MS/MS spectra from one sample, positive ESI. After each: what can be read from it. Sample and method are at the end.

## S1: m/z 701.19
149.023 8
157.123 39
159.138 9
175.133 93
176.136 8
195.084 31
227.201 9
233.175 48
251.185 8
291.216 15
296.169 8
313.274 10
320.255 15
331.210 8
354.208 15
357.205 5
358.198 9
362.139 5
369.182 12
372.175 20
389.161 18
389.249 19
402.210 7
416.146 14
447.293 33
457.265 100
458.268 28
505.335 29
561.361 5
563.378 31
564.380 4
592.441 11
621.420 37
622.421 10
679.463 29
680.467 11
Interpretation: No confident match or formula. It comes off at 2175 s.

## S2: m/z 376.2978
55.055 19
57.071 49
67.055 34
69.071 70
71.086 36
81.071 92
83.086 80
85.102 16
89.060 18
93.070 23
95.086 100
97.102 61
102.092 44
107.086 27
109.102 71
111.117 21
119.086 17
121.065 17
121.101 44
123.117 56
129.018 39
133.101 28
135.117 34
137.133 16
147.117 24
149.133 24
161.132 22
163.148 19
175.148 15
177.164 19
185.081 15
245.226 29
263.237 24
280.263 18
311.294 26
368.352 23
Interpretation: Low-mass fragments fit 149.133 C11H17+, 147.117 C11H15+, 137.133 C10H17+, 135.117 C10H15+, 123.117 C9H15+, 121.101 C9H13+, 121.065 C8H9O+, 119.086 C9H11+, 111.117 C8H15+, 109.102 C8H13+, 107.086 C8H11+, 102.092 C5H12NO+, 97.102 C7H13+, 95.086 C7H11+, 93.070 C7H9+, 89.060 C4H9O2+, 85.102 C6H13+, 83.086 C6H11+, 81.071 C6H9+, 71.086 C5H11+, 69.071 C5H9+, 67.055 C5H7+, 57.071 C4H9+, 55.055 C4H7+. Often a marker: 89.060 (polyethylene glycol unit); isomers are possible. It comes off at 2171 s.

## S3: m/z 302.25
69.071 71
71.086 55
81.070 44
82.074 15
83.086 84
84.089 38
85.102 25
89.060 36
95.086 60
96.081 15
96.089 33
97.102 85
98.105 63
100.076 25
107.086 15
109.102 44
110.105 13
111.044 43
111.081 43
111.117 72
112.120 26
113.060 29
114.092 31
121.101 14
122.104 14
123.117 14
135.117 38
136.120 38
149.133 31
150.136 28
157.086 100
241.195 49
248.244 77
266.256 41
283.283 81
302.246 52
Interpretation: Low-mass fragments fit 114.092 C6H12NO+, 111.117 C8H15+, 109.102 C8H13+, 107.086 C8H11+, 100.076 C5H10NO+, 97.102 C7H13+, 96.081 C6H10N+, 95.086 C7H11+, 89.060 C4H9O2+, 85.102 C6H13+, 83.086 C6H11+, 81.070 C6H9+, 71.086 C5H11+, 69.071 C5H9+. Often a marker: 89.060 (polyethylene glycol unit); isomers are possible. It comes off at 2173 s.

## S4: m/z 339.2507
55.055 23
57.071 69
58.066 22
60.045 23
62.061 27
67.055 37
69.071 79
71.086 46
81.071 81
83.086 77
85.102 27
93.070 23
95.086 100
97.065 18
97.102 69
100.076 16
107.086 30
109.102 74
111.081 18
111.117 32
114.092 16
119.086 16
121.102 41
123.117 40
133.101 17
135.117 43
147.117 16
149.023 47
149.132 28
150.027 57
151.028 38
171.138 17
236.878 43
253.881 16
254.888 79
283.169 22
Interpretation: Low-mass fragments fit 135.117 C10H15+, 123.117 C9H15+, 121.102 C9H13+, 119.086 C9H11+, 114.092 C6H12NO+, 111.117 C8H15+, 111.081 C7H11O+, 109.102 C8H13+, 107.086 C8H11+, 100.076 C5H10NO+, 97.102 C7H13+, 97.065 C6H9O+, 95.086 C7H11+, 93.070 C7H9+, 85.102 C6H13+, 83.086 C6H11+, 81.071 C6H9+, 71.086 C5H11+, 69.071 C5H9+, 67.055 C5H7+, 62.061 C2H8NO+, 60.045 C2H6NO+. It comes off at 2172 s.

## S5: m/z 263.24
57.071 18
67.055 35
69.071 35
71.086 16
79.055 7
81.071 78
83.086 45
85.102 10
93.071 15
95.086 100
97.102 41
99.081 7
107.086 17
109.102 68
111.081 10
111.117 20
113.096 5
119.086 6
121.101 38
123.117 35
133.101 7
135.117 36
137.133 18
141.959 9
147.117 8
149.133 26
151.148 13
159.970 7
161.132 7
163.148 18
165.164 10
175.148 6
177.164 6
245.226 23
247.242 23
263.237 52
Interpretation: Low-mass fragments fit 57.071 C4H9+. It comes off at 2177 s.

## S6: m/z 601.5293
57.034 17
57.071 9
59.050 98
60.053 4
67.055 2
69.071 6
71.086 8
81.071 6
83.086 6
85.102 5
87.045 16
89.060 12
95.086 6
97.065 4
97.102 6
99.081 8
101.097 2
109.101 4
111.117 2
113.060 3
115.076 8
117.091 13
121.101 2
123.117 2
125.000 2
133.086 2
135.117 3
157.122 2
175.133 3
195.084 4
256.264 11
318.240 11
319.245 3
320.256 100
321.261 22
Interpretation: Low-mass fragments fit 117.091 C6H13O2+, 115.076 C6H11O2+, 99.081 C6H11O+, 97.102 C7H13+, 95.086 C7H11+, 89.060 C4H9O2+, 87.045 C4H7O2+, 85.102 C6H13+, 83.086 C6H11+, 81.071 C6H9+, 71.086 C5H11+, 69.071 C5H9+, 59.050 C3H7O+, 57.034 C3H5O+. It comes off at 2171 s.

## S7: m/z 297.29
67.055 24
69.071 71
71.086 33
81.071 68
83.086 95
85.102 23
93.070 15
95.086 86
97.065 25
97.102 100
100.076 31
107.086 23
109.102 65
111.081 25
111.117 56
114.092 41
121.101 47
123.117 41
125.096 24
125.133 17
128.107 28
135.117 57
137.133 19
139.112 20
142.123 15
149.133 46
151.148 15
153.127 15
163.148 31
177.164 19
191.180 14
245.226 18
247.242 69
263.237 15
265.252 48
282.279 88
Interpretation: Low-mass fragments fit 137.133 C10H17+, 128.107 C7H14NO+, 125.133 C9H17+, 125.096 C8H13O+, 123.117 C9H15+, 114.092 C6H12NO+, 111.117 C8H15+, 111.081 C7H11O+, 109.102 C8H13+, 100.076 C5H10NO+, 97.102 C7H13+, 97.065 C6H9O+, 95.086 C7H11+, 93.070 C7H9+, 85.102 C6H13+, 83.086 C6H11+, 81.071 C6H9+, 71.086 C5H11+, 69.071 C5H9+, 67.055 C5H7+. It comes off at 2172 s.

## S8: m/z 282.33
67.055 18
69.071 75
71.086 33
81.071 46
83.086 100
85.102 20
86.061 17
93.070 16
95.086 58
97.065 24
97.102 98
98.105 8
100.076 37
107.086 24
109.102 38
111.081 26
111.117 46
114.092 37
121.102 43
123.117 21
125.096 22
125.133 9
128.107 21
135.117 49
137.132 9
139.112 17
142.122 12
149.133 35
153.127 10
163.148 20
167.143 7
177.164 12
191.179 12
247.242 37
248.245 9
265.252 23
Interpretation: Low-mass fragments fit 81.071 C6H9+, 71.086 C5H11+, 69.071 C5H9+, 67.055 C5H7+. It comes off at 2180 s.

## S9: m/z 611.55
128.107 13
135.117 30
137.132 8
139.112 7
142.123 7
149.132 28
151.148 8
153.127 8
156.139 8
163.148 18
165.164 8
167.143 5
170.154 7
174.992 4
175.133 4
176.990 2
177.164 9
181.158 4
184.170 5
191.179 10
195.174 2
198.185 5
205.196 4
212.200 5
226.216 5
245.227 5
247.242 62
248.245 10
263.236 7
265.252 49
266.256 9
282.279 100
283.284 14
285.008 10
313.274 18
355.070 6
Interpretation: Low-mass fragments fit 165.164 C12H21+, 156.139 C9H18NO+, 135.117 C10H15+, 128.107 C7H14NO+. It comes off at 2170 s.

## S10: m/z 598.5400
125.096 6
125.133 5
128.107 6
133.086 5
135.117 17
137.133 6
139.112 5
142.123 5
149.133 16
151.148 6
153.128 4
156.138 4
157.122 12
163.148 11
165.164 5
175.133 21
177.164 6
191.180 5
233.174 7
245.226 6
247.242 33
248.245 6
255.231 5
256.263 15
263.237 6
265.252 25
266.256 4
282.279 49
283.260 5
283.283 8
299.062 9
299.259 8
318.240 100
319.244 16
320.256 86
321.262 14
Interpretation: Low-mass fragments fit 149.133 C11H17+, 137.133 C10H17+, 135.117 C10H15+, 128.107 C7H14NO+. It comes off at 2172 s.

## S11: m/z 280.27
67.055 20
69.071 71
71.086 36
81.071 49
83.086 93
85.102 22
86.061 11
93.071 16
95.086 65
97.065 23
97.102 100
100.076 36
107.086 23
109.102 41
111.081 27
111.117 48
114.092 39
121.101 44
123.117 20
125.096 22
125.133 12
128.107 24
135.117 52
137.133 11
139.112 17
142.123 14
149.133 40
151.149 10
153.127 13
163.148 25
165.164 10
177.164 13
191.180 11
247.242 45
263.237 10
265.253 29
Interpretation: Low-mass fragments fit 71.086 C5H11+, 69.071 C5H9+, 67.055 C5H7+. It comes off at 2175 s.

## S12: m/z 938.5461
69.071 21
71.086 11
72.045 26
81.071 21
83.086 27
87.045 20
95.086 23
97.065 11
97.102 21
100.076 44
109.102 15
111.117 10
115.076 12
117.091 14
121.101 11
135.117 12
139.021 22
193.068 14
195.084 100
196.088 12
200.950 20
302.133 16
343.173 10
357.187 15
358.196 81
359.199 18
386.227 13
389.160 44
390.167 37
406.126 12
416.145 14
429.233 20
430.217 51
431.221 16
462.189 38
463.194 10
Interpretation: Low-mass fragments fit 135.117 C10H15+, 121.101 C9H13+, 117.091 C6H13O2+, 115.076 C6H11O2+, 111.117 C8H15+, 109.102 C8H13+, 100.076 C5H10NO+, 97.102 C7H13+, 97.065 C6H9O+, 95.086 C7H11+, 87.045 C4H7O2+, 83.086 C6H11+, 81.071 C6H9+, 72.045 C3H6NO+, 71.086 C5H11+, 69.071 C5H9+. It comes off at 2173 s.

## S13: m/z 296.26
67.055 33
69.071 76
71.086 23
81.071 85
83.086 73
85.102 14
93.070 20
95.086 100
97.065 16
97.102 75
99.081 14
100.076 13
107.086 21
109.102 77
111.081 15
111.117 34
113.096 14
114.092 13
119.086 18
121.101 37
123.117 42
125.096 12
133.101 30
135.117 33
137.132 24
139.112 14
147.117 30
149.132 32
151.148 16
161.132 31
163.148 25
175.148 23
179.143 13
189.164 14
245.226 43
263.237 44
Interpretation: Low-mass fragments fit 137.132 C10H17+, 135.117 C10H15+, 125.096 C8H13O+, 123.117 C9H15+, 121.101 C9H13+, 114.092 C6H12NO+, 113.096 C7H13O+, 111.117 C8H15+, 111.081 C7H11O+, 109.102 C8H13+, 107.086 C8H11+, 100.076 C5H10NO+, 99.081 C6H11O+, 97.102 C7H13+, 97.065 C6H9O+, 95.086 C7H11+, 93.070 C7H9+, 85.102 C6H13+, 83.086 C6H11+, 81.071 C6H9+, 71.086 C5H11+, 69.071 C5H9+, 67.055 C5H7+. It comes off at 2177 s.

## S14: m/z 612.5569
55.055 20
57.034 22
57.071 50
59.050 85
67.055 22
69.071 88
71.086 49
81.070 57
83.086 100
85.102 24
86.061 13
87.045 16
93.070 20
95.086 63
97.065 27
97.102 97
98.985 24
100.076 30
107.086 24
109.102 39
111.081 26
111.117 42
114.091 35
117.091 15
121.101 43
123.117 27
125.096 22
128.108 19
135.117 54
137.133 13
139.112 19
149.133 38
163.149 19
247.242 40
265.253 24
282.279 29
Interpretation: Low-mass fragments fit 163.149 C12H19+, 149.133 C11H17+, 137.133 C10H17+, 135.117 C10H15+, 128.108 C7H14NO+, 125.096 C8H13O+, 123.117 C9H15+, 121.101 C9H13+, 117.091 C6H13O2+, 111.117 C8H15+, 111.081 C7H11O+, 109.102 C8H13+, 107.086 C8H11+, 100.076 C5H10NO+, 97.102 C7H13+, 97.065 C6H9O+, 95.086 C7H11+, 93.070 C7H9+, 87.045 C4H7O2+, 86.061 C4H8NO+, 85.102 C6H13+, 83.086 C6H11+, 81.070 C6H9+, 71.086 C5H11+, 69.071 C5H9+, 67.055 C5H7+, 59.050 C3H7O+, 57.034 C3H5O+. It comes off at 2172 s.

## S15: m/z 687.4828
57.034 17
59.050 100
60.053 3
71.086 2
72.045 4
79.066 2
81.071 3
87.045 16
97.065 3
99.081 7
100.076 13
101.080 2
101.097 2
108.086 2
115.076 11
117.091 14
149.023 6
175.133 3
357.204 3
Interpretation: Low-mass fragments fit 117.091 C6H13O2+, 115.076 C6H11O2+, 100.076 C5H10NO+, 99.081 C6H11O+, 87.045 C4H7O2+, 59.050 C3H7O+. It comes off at 2180 s.

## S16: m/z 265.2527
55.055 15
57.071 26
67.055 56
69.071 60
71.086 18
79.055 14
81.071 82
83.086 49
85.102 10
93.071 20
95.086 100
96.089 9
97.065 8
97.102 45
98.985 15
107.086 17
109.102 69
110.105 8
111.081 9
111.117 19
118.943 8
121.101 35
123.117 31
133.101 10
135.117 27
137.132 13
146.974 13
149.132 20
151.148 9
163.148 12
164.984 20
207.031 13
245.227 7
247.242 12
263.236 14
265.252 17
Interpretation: Low-mass fragments fit 151.148 C11H19+, 135.117 C10H15+, 123.117 C9H15+, 121.101 C9H13+, 111.117 C8H15+, 111.081 C7H11O+, 109.102 C8H13+, 107.086 C8H11+, 97.102 C7H13+, 97.065 C6H9O+, 95.086 C7H11+, 93.071 C7H9+, 85.102 C6H13+, 83.086 C6H11+, 81.071 C6H9+, 79.055 C6H7+, 71.086 C5H11+, 69.071 C5H9+, 67.055 C5H7+. It comes off at 2174 s.

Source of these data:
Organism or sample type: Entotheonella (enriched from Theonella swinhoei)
Mass spectrometer: Q Exactive
Study design: Extracts of the marine sponge Theonella swinhoei (yellow chemotype) were compared with extracts of Entotheonella-enriched cell fractions obtained by differential centrifugation. The aim was to show which sponge natural products are associated with the Entotheonella symbiont.
Preparation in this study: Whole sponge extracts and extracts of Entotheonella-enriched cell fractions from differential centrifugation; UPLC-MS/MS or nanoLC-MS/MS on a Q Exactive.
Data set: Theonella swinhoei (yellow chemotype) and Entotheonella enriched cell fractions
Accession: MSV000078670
